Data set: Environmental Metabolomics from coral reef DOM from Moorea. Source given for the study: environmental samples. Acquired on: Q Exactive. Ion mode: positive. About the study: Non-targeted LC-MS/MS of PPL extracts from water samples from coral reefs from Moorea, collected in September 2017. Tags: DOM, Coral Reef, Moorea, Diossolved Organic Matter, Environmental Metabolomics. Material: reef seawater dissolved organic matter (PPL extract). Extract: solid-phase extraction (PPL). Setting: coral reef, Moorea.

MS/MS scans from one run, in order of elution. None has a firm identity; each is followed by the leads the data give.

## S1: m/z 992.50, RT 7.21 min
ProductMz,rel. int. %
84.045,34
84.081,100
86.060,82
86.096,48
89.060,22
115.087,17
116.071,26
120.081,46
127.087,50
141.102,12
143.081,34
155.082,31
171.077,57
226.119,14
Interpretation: By mass alone: 171.077 C7H11N2O3+, 155.082 C7H11N2O2+, 143.081 C6H11N2O2+, 141.102 C7H13N2O+, 127.087 C6H11N2O+, 120.081 C8H10N+, 116.071 C5H10NO2+, 115.087 C5H11N2O+, 89.060 C4H9O2+, 86.096 C5H12N+, 86.060 C4H8NO+, 84.081 C5H10N+, 84.045 C4H6NO+. Formula: undetermined. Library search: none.

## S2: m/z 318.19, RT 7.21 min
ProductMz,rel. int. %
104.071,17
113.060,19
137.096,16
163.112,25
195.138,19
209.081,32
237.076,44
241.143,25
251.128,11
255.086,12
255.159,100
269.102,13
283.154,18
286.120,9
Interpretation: By mass alone: 163.112 C11H15O+, 137.096 C9H13O+, 113.060 C6H9O2+, 104.071 C4H10NO2+. Formula: undetermined. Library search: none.

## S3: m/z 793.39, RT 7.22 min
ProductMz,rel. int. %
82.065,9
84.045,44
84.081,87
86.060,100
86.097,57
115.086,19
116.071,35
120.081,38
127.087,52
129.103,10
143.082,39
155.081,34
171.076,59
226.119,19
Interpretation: By mass alone: 171.076 C7H11N2O3+, 143.082 C6H11N2O2+, 129.103 C6H13N2O+, 127.087 C6H11N2O+, 120.081 C8H10N+, 116.071 C5H10NO2+, 115.086 C5H11N2O+, 86.097 C5H12N+, 86.060 C4H8NO+, 84.081 C5H10N+, 84.045 C4H6NO+, 82.065 C5H8N+. Formula: undetermined. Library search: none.

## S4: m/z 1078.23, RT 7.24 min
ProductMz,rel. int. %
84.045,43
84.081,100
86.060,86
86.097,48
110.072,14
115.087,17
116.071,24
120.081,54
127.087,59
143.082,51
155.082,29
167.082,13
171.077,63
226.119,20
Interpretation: By mass alone: 171.077 C7H11N2O3+, 167.082 C8H11N2O2+, 155.082 C7H11N2O2+, 143.082 C6H11N2O2+, 127.087 C6H11N2O+, 120.081 C8H10N+, 116.071 C5H10NO2+, 115.087 C5H11N2O+, 110.072 C5H8N3+, 86.097 C5H12N+, 86.060 C4H8NO+, 84.081 C5H10N+, 84.045 C4H6NO+. Formula: undetermined. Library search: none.

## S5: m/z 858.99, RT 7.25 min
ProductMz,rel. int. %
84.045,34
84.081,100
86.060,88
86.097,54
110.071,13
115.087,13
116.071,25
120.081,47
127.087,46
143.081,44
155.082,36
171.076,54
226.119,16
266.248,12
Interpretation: By mass alone: 171.076 C7H11N2O3+, 155.082 C7H11N2O2+, 143.081 C6H11N2O2+, 127.087 C6H11N2O+, 120.081 C8H10N+, 116.071 C5H10NO2+, 115.087 C5H11N2O+, 110.071 C5H8N3+, 86.097 C5H12N+, 86.060 C4H8NO+, 84.081 C5H10N+, 84.045 C4H6NO+. Formula: undetermined. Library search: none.

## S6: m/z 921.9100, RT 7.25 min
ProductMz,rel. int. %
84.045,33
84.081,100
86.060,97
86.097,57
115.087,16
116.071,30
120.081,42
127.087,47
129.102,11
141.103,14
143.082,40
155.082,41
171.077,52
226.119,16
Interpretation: By mass alone: 171.077 C7H11N2O3+, 155.082 C7H11N2O2+, 143.082 C6H11N2O2+, 141.103 C7H13N2O+, 127.087 C6H11N2O+, 120.081 C8H10N+, 116.071 C5H10NO2+, 115.087 C5H11N2O+, 86.097 C5H12N+, 86.060 C4H8NO+, 84.081 C5H10N+, 84.045 C4H6NO+. Formula: undetermined. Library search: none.

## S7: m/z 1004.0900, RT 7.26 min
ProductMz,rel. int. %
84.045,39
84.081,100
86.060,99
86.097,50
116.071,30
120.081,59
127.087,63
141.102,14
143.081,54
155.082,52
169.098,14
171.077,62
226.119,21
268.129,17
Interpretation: By mass alone: 171.077 C7H11N2O3+, 169.098 C8H13N2O2+, 155.082 C7H11N2O2+, 143.081 C6H11N2O2+, 141.102 C7H13N2O+, 127.087 C6H11N2O+, 120.081 C8H10N+, 116.071 C5H10NO2+, 86.097 C5H12N+, 86.060 C4H8NO+, 84.081 C5H10N+, 84.045 C4H6NO+. Formula: undetermined. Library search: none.

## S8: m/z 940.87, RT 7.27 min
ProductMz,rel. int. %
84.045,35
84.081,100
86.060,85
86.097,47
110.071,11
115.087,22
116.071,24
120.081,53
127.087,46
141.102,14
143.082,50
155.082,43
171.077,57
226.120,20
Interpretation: By mass alone: 171.077 C7H11N2O3+, 155.082 C7H11N2O2+, 143.082 C6H11N2O2+, 141.102 C7H13N2O+, 127.087 C6H11N2O+, 120.081 C8H10N+, 116.071 C5H10NO2+, 115.087 C5H11N2O+, 110.071 C5H8N3+, 86.097 C5H12N+, 86.060 C4H8NO+, 84.081 C5H10N+, 84.045 C4H6NO+. Formula: undetermined. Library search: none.

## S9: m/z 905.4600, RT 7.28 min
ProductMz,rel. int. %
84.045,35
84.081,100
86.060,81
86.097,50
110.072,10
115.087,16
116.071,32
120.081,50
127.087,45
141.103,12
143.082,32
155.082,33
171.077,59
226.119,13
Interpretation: By mass alone: 171.077 C7H11N2O3+, 155.082 C7H11N2O2+, 143.082 C6H11N2O2+, 141.103 C7H13N2O+, 127.087 C6H11N2O+, 120.081 C8H10N+, 116.071 C5H10NO2+, 115.087 C5H11N2O+, 110.072 C5H8N3+, 86.097 C5H12N+, 86.060 C4H8NO+, 84.081 C5H10N+, 84.045 C4H6NO+. Formula: undetermined. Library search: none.

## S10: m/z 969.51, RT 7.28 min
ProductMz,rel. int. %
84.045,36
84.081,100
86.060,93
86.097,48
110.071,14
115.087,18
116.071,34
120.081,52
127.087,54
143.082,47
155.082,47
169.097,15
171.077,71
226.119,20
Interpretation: By mass alone: 171.077 C7H11N2O3+, 169.097 C8H13N2O2+, 155.082 C7H11N2O2+, 143.082 C6H11N2O2+, 127.087 C6H11N2O+, 120.081 C8H10N+, 116.071 C5H10NO2+, 115.087 C5H11N2O+, 110.071 C5H8N3+, 86.097 C5H12N+, 86.060 C4H8NO+, 84.081 C5H10N+, 84.045 C4H6NO+. Formula: undetermined. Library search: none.

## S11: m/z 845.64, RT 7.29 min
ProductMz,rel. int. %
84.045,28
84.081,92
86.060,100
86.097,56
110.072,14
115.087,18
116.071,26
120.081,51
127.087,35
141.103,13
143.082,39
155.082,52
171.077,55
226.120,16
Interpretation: By mass alone: 171.077 C7H11N2O3+, 155.082 C7H11N2O2+, 143.082 C6H11N2O2+, 141.103 C7H13N2O+, 127.087 C6H11N2O+, 120.081 C8H10N+, 116.071 C5H10NO2+, 115.087 C5H11N2O+, 110.072 C5H8N3+, 86.097 C5H12N+, 86.060 C4H8NO+, 84.081 C5H10N+, 84.045 C4H6NO+. Formula: undetermined. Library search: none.

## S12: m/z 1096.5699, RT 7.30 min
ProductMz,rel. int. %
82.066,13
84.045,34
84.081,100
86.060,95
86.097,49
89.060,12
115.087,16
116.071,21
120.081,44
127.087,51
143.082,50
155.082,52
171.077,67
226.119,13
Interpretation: By mass alone: 171.077 C7H11N2O3+, 155.082 C7H11N2O2+, 143.082 C6H11N2O2+, 127.087 C6H11N2O+, 120.081 C8H10N+, 116.071 C5H10NO2+, 115.087 C5H11N2O+, 89.060 C4H9O2+, 86.097 C5H12N+, 86.060 C4H8NO+, 84.081 C5H10N+, 84.045 C4H6NO+, 82.066 C5H8N+. Formula: undetermined. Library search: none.

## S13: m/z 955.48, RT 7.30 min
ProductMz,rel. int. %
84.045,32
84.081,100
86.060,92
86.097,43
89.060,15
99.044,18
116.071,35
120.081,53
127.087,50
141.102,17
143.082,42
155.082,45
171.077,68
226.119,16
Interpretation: By mass alone: 171.077 C7H11N2O3+, 155.082 C7H11N2O2+, 143.082 C6H11N2O2+, 141.102 C7H13N2O+, 127.087 C6H11N2O+, 120.081 C8H10N+, 116.071 C5H10NO2+, 99.044 C5H7O2+, 89.060 C4H9O2+, 86.097 C5H12N+, 86.060 C4H8NO+, 84.081 C5H10N+, 84.045 C4H6NO+. Formula: undetermined. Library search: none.

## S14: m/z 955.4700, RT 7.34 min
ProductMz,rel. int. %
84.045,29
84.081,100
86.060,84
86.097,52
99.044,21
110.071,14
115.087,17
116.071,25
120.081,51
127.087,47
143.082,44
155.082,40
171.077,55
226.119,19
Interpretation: By mass alone: 171.077 C7H11N2O3+, 155.082 C7H11N2O2+, 143.082 C6H11N2O2+, 127.087 C6H11N2O+, 120.081 C8H10N+, 116.071 C5H10NO2+, 115.087 C5H11N2O+, 110.071 C5H8N3+, 99.044 C5H7O2+, 86.097 C5H12N+, 86.060 C4H8NO+, 84.081 C5H10N+, 84.045 C4H6NO+. Formula: undetermined. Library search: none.

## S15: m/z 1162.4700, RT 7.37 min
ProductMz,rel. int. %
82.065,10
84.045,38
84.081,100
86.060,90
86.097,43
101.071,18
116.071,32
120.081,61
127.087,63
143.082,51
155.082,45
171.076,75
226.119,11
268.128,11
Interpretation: By mass alone: 171.076 C7H11N2O3+, 155.082 C7H11N2O2+, 143.082 C6H11N2O2+, 127.087 C6H11N2O+, 120.081 C8H10N+, 116.071 C5H10NO2+, 101.071 C4H9N2O+, 86.097 C5H12N+, 86.060 C4H8NO+, 84.081 C5H10N+, 84.045 C4H6NO+, 82.065 C5H8N+. Formula: undetermined. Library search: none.
